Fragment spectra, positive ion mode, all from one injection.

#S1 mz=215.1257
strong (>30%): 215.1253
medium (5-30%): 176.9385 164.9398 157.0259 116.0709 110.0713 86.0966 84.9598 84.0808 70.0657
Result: Low-mass fragments fit 110.0713 C5H8N3+, 86.0966 C5H12N+, 84.0808 C5H10N+. Often a marker: 110.0713 (histidine immonium), 86.0966 (leucine or isoleucine immonium), 84.0808 (lysine or pipecolate immonium); isomers are possible. tR 1.7 min.

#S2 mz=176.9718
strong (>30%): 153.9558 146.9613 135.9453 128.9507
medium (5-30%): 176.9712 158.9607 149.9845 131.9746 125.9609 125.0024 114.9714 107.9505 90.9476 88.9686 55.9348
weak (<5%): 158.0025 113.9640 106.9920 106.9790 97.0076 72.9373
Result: Reads as inorganic or metal-containing ion. tR 1.7 min.

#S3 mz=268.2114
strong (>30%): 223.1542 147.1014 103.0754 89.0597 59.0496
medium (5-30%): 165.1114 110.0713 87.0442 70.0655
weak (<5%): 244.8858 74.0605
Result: Best ion formula, uncertain: C12H30NO5+. This spectrum alone may not be enough to confirm it. tR 1.7 min.
Fragment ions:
- 59.0496: C3H7O+
- 87.0442: C4H7O2+ loss of C8H23NO3
- 89.0597: C4H9O2+ loss of C8H21NO3
- 103.0754: C5H11O2+ loss of C7H19NO3
- 147.1014: C7H15O3+ loss of C5H15NO2
- 165.1114: C7H17O4+ loss of C5H13NO
- 223.1542: C10H23O5+ loss of C2H7N

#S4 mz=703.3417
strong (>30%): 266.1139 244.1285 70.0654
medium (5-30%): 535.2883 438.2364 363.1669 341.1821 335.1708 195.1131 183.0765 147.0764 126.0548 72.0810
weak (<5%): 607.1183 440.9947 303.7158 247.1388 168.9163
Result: Low-mass fragments fit 147.0764 C5H11N2O3+, 126.0548 C6H8NO2+, 72.0810 C4H10N+, 70.0654 C4H8N+. Often a marker: 70.0654 (proline immonium); isomers are possible. tR 1.7 min.

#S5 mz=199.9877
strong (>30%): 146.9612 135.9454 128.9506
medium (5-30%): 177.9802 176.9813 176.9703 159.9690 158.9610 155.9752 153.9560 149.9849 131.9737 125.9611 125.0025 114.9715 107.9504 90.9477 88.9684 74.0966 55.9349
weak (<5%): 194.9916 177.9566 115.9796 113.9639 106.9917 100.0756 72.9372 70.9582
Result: Reads as inorganic or metal-containing ion. tR 1.8 min.

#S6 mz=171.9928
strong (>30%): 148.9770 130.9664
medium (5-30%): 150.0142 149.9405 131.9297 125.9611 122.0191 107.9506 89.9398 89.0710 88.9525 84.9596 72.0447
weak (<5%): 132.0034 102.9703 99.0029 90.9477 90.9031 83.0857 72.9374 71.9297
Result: Reads as inorganic or metal-containing ion. tR 1.8 min.

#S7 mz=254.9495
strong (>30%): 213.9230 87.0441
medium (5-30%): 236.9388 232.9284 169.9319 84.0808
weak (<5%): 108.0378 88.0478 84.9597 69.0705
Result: Reads as inorganic or metal-containing ion. tR 1.8 min.

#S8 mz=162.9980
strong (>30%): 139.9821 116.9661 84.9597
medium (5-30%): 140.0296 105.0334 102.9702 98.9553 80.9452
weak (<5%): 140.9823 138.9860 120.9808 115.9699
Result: Reads as inorganic or metal-containing ion. This scan alone may not settle the call. tR 2.0 min.

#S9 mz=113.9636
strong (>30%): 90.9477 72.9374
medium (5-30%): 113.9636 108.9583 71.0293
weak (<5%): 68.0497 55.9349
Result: Probably not a sample metabolite as such: iron adduct ion, FeC2H4NO+. tR 2.1 min.

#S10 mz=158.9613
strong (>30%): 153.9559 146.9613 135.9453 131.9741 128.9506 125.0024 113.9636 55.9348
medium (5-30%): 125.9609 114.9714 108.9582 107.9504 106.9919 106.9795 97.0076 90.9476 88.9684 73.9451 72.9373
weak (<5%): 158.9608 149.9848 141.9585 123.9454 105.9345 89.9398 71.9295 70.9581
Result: Reads as inorganic or metal-containing ion. tR 2.1 min.

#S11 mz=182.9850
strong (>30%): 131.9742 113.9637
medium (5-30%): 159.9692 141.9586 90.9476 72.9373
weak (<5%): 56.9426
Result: Reads as inorganic or metal-containing ion. tR 2.1 min.

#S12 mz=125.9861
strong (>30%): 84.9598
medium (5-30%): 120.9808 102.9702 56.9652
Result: Probably not a sample metabolite as such: calcium adduct ion, CaC3H4NO2+. tR 2.1 min.

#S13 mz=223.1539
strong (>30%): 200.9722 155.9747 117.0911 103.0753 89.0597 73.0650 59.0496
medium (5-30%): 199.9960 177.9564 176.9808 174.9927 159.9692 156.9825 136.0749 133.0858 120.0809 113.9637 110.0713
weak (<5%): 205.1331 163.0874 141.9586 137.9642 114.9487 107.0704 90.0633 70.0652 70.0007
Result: C10H23O5+; most likely C10H22O5 as [M+H]+. No structure assigned. tR 2.1 min.
Fragment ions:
- 59.0496: C3H7O+ loss of C7H16O4
- 73.0650: C4H9O+ loss of C6H14O4
- 89.0597: C4H9O2+ loss of C6H14O3
- 103.0753: C5H11O2+ loss of C5H12O3
- 117.0911: C6H13O2+ loss of C4H10O3
- 133.0858: C6H13O3+ loss of C4H10O2
Ranked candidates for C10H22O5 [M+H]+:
- Tetraglyme, COCCOCCOCCOCCOC (0.30)
- 3,6,9,12-Tetraoxatetradecan-1-ol, CCOCCOCCOCCOCCO (0.03)
- none of these (0.67)

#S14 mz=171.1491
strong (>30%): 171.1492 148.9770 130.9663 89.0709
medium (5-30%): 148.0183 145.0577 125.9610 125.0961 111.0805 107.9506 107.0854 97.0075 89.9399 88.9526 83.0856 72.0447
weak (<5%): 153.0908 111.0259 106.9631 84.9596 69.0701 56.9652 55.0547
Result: Best ion formula, uncertain: C9H19N2O+. Some main peaks are unassigned, so the spectrum may be mixed. tR 2.2 min.

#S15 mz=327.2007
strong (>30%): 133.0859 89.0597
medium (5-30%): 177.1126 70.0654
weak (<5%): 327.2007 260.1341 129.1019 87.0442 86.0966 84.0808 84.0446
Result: Low-mass fragments fit 133.0859 C6H13O3+, 89.0597 C4H9O2+, 70.0654 C4H8N+. Often a marker: 133.0859 (polyethylene glycol unit), 89.0597 (polyethylene glycol unit), 70.0654 (proline immonium); isomers are possible. tR 2.2 min.

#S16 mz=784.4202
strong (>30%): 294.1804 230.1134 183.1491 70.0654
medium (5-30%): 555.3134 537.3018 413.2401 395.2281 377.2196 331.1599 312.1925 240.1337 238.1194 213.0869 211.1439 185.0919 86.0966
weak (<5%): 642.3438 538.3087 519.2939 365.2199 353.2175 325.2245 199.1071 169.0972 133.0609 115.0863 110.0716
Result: Low-mass fragments fit 86.0966 C5H12N+, 70.0654 C4H8N+. Often a marker: 70.0654 (proline immonium); isomers are possible. tR 2.2 min.

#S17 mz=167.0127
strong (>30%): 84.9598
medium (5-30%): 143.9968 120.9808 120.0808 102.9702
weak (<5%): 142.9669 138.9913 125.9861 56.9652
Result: Reads as inorganic or metal-containing ion. tR 2.2 min.

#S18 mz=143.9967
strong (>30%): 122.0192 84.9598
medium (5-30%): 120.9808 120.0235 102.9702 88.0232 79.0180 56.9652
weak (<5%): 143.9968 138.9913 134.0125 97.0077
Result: Reads as inorganic or metal-containing ion. tR 2.2 min.

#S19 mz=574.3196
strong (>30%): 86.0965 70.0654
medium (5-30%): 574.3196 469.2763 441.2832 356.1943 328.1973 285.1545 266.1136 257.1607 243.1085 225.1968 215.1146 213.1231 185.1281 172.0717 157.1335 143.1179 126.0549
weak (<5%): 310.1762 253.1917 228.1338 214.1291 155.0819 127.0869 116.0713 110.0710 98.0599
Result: C24H44N7O9+; most likely C24H43N7O9 as [M+H]+. No structure assigned. tR 2.2 min.
Fragment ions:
- 70.0654: C4H8N+
- 86.0965: C5H12N+
- 98.0599: C5H8NO+
- 110.0710: C5H8N3+
- 126.0549: C6H8NO2+
- 127.0869: C6H11N2O+
- 143.1179: C7H15N2O+
- 155.0819: C7H11N2O2+
- 157.1335: C8H17N2O+
- 172.0717: C6H10N3O3+
- 185.1281: C9H17N2O2+
- 213.1231: C10H17N2O3+
- 215.1146: C8H15N4O3+
- 225.1968: C13H25N2O+
- 243.1085: C9H15N4O4+
- 257.1607: C11H21N4O3+
- 266.1136: C12H16N3O4+
- 285.1545: C11H25O8+
- 356.1943: C17H28N2O6+•
- 469.2763: C21H37N6O6+ loss of C3H7NO3
- 574.3196: C24H44N7O9+ (precursor)

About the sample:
Sample origin: Homo sapiens
Instrument: Q Exactive
Preparation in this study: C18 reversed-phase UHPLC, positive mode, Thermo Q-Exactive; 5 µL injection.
Sample metadata: method: C18 reversed-phase, positive mode, Q Exactive; time: 12:00
Dataset: SEED - - part 1 Jan 2018
MassIVE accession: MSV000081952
